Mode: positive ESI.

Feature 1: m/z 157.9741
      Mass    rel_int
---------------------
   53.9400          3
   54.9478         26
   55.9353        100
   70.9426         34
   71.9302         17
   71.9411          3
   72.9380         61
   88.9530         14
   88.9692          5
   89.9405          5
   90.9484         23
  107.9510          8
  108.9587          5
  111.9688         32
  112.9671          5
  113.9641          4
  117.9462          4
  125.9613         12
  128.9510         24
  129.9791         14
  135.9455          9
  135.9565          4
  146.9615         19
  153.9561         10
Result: Reads as inorganic or metal-containing ion. tR 0.4 min. Energy setting: 60.

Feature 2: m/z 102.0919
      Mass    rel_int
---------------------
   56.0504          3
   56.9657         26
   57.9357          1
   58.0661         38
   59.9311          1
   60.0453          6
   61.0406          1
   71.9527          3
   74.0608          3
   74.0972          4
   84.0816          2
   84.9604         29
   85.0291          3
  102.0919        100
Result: Composition C5H12NO+; not identified further. tR 0.8 min. Energy setting: 60.

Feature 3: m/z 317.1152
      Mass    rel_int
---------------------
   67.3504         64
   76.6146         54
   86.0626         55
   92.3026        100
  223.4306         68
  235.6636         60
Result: Composition C16H22KO4+; not identified further. Another ion of the same compound would help confirm this. Some main peaks are unassigned, so the spectrum may be mixed. tR 1.1 min. Energy setting: 60.

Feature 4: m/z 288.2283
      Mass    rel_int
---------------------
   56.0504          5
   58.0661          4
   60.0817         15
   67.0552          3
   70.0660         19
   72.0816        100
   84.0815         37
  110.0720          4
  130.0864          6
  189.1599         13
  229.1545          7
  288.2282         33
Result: Main product ions: 84.0815 C5H10N+, 72.0816 C4H10N+, 70.0660 C4H8N+. Ion formula probably C14H30N3O3+. tR 1.3 min. Energy setting: 60.

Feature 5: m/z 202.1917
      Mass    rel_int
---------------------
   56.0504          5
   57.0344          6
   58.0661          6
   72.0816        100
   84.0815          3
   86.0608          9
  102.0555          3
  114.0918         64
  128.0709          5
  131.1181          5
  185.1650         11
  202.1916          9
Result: [M+H]+ of C10H23N3O; best candidate, uncertain: N-[4-(4-aminobutylamino)butyl]acetamide, CC(=O)NCCCCNCCCCN. Likely class: Carboximidic acids and derivatives. tR 1.4 min. Energy setting: 60.
Possible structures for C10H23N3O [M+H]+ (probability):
- N-[4-(4-aminobutylamino)butyl]acetamide, CC(=O)NCCCCNCCCCN 70%
- none of these 30%

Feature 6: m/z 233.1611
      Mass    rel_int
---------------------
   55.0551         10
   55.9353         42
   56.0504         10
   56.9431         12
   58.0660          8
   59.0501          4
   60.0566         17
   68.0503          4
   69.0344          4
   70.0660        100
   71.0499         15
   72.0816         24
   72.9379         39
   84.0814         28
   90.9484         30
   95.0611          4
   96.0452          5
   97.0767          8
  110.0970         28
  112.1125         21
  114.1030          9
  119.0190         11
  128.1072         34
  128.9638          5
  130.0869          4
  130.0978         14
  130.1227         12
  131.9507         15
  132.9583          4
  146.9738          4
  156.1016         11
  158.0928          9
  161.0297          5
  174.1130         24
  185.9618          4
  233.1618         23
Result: Assigned ions: 174.1130 C8H16NO3+, 128.1072 C7H14NO+, 110.0970 C7H12N+, 84.0814 C5H10N+, 72.0816 C4H10N+, 70.0660 C4H8N+. Ion formula probably C9H21N4O3+. tR 1.4 min. Energy setting: 60.
Possible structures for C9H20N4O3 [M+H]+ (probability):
- CC(O)CNC(CCCN=C(N)N)C(=O)O (in silico) 6%
- NC(N)=NCCCC(NCCCO)C(=O)O (in silico) 3%
- 3-Epi-Deoxynegamycin, CN(CC(=O)O)NC(=O)CC(N)CCCN 3%
- none of these 88%

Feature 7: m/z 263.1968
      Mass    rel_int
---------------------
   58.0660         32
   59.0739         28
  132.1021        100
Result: Composition C12H27N2O4+; not identified further. tR 1.4 min. Energy setting: 60.

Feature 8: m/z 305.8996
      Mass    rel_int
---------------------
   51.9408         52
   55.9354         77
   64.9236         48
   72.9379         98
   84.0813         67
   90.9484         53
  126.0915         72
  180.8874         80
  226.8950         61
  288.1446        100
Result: Reads as inorganic or metal-containing ion. tR 1.9 min. Energy setting: 60.

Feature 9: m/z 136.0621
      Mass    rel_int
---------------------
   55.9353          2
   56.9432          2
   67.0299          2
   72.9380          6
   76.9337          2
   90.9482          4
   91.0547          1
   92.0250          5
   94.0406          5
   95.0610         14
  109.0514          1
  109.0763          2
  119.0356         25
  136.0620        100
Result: Composition C5H6N5+; not identified further. This scan alone may not settle the call. tR 2.2 min. Energy setting: 60.

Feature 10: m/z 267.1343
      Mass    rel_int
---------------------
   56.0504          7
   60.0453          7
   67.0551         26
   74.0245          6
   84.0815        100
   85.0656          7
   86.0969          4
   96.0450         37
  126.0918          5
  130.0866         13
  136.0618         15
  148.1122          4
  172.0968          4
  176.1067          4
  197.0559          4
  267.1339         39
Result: Peaks explained: 136.0618 C4H10NO4+, 130.0866 C6H12NO2+, 96.0450 C5H6NO+, 84.0815 C5H10N+, 67.0551 C5H7+, 60.0453 C2H6NO+. Likely formula C13H18N2O4 ([M+H]+, ion C13H19N2O4+). Likely class: Carboxylic acids and derivatives. tR 2.5 min. Energy setting: 60.
Possible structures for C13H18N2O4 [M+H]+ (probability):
- CC(=O)NC(CCCCn1ccc(=O)cc1)C(=O)O (in silico) 12%
- CC(=O)NC(CCCC[n+]1cccc(O)c1)C(=O)[O-] (in silico) 3%
- none of these 85%

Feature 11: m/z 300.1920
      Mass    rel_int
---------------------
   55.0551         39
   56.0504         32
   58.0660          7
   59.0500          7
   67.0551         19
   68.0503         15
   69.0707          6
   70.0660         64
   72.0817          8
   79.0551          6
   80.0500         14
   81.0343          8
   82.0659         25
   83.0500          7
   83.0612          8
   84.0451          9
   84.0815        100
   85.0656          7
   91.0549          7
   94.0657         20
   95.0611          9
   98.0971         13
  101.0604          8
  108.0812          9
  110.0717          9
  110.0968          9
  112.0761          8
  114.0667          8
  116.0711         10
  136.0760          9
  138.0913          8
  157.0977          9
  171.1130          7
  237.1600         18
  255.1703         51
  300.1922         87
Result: Ion formula probably C14H26N3O4+. tR 2.5 min. Energy setting: 60.

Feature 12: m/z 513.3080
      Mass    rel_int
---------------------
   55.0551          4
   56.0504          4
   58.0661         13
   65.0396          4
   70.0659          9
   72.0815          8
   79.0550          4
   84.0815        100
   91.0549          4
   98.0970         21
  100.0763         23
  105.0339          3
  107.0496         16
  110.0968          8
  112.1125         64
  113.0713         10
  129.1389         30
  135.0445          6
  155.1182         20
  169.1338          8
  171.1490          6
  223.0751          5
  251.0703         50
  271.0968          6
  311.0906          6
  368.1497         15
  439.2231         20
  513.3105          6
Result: Low-mass fragments fit 129.1389 C7H17N2+, 113.0713 C5H9N2O+, 112.1125 C7H14N+, 107.0496 C7H7O+, 100.0763 C5H10NO+, 98.0970 C6H12N+, 84.0815 C5H10N+, 70.0659 C4H8N+. Possible markers: 84.0815 (lysine or pipecolate immonium). tR 2.5 min. Energy setting: 60.

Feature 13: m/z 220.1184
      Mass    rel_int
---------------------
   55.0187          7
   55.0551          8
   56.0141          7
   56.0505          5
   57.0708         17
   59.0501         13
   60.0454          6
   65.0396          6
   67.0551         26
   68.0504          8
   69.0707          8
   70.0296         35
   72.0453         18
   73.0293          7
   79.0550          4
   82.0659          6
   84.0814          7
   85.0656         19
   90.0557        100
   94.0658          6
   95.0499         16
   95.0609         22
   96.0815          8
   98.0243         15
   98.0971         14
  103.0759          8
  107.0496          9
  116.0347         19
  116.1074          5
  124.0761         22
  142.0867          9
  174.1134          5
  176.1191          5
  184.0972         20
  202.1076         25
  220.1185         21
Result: [M+H]+ of C9H17NO5, probably pantothenic acid, CC(C)(CO)C(O)C(=O)NCCC(=O)O. tR 2.7 min. Energy setting: 60.
Possible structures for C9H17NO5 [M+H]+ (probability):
- pantothenic acid, CC(C)(CO)C(O)C(=O)NCCC(=O)O 83%
- none of these 17%

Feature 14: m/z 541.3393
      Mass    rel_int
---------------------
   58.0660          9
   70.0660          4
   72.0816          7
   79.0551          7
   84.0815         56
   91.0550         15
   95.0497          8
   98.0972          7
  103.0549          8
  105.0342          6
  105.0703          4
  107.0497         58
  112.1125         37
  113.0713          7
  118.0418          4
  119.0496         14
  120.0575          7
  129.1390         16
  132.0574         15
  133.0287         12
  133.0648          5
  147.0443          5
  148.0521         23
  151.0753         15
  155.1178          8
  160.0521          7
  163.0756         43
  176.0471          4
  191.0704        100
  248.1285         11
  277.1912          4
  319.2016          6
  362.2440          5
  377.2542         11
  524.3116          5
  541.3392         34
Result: Likely formula C30H44N4O5 ([M+H]+, ion C30H45N4O5+). Likely class: Cinnamic acids and derivatives. tR 2.8 min. Energy setting: 60.
Possible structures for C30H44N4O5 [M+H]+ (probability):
- COc1ccc(C=CC(=O)N(CCCN)CCCCN(CCCN)C(=O)CCc2ccc(O)cc2)cc1OC (in silico) 12%
- COc1ccc(C=CC(=O)N(CCCN)CCCCNCCCNC(=O)CCc2ccc(O)cc2)cc1OC (in silico) 5%
- none of these 83%

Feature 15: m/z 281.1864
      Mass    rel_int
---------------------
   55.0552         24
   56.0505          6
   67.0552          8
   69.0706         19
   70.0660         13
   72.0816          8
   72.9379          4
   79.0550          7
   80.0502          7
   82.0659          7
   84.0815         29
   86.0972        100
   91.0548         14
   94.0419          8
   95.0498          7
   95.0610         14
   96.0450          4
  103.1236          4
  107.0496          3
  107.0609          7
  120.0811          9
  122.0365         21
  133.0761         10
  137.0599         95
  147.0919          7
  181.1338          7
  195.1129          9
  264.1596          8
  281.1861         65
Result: Main product ions: 137.0599 C8H9O2+, 86.0972 C5H12N+. Ion formula probably C15H25N2O3+. tR 2.8 min. Energy setting: 60.

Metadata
Species: Rattus norvegicus
MS platform: Thermo Q Exactive Orbitrap
This injection: time: 2 weeks; treatment: normal saline (CCl4 model control); health: CCl4-induced liver fibrosis; material: feces; sample source: normal saline
Dataset: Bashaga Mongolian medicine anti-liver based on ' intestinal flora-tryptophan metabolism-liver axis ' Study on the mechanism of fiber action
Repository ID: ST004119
